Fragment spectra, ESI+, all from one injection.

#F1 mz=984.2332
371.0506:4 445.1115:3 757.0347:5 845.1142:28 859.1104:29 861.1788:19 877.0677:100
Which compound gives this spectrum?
Reads as siloxane background ion. A better scan would help confirm this. Retention 21.9 min.

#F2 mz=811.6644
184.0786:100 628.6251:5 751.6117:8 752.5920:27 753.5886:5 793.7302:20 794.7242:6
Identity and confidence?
Ion formula probably C47H92N2O6P+. A better scan would help confirm this. Some main peaks are unassigned, so the spectrum may be mixed. Retention 21.9 min.

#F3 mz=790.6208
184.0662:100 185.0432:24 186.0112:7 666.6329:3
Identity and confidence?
Ion formula probably C44H87NO8P+. What was isolated is the M+2 isotope of that ion. Retention 22.0 min.

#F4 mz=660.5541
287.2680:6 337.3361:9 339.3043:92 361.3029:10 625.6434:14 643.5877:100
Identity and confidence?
Ion formula probably C41H74NO5+. A better scan would help confirm this. Some main peaks are unassigned, so the spectrum may be mixed. Retention 22.1 min.

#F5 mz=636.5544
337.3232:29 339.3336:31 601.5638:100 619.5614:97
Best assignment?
Ion formula probably C39H74NO5+. A better scan would help confirm this. Some main peaks are unassigned, so the spectrum may be mixed. Retention 22.3 min.

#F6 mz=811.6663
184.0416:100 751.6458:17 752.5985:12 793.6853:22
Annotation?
Ion formula probably C47H92N2O6P+. A better scan would help confirm this. Some main peaks are unassigned, so the spectrum may be mixed. Retention 22.4 min.

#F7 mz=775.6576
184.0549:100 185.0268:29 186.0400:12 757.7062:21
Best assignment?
Ion formula probably C44H90N2O6P+. What was isolated is the M+2 isotope of that ion. Retention 22.5 min.

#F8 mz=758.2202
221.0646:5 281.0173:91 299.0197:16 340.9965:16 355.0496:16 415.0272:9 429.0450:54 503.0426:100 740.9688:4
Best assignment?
Reads as siloxane background ion. A better scan would help confirm this. Retention 22.6 min.

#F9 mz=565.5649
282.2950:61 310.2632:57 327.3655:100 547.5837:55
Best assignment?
The ion is C36H73N2O2+. A better scan would help confirm this. Some main peaks are unassigned, so the spectrum may be mixed. Retention 22.6 min.

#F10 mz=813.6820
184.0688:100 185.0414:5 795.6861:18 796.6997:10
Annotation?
Ion formula probably C47H94N2O6P+. Retention 22.9 min.

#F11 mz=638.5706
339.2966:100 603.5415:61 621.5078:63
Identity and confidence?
Ion formula probably C39H76NO5+. Some main peaks are unassigned, so the spectrum may be mixed. Retention 23.2 min.

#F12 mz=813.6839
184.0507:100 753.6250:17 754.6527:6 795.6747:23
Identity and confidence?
Ion formula probably C47H94N2O6P+. A better scan would help confirm this. Retention 23.4 min.

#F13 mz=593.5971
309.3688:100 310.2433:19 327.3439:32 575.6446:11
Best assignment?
Likely formula C38H76N2O2 ([M+H]+, ion C38H77N2O2+). Some main peaks are unassigned, so the spectrum may be mixed. Retention 23.8 min.

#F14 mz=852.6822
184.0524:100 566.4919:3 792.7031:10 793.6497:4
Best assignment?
A weak lead: PC 42:2, C50H96NO8P, [M+H-H2O]+. Retention 23.8 min.
Peak assignments: 793.6497: C48H90O6P+ loss of C2H5NO

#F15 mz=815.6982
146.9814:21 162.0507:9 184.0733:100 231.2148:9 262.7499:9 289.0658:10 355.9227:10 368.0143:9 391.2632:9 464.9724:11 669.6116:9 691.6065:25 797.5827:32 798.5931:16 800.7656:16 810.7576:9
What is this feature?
Ion formula probably C47H96N2O6P+. A better scan would help confirm this. Retention 23.8 min.

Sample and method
Sample origin: Homo sapiens
Material: plasma
Extract: modified Folch chloroform/methanol
Method: LC-MS positive mode, Orbitrap Velos, CSH column
Dataset: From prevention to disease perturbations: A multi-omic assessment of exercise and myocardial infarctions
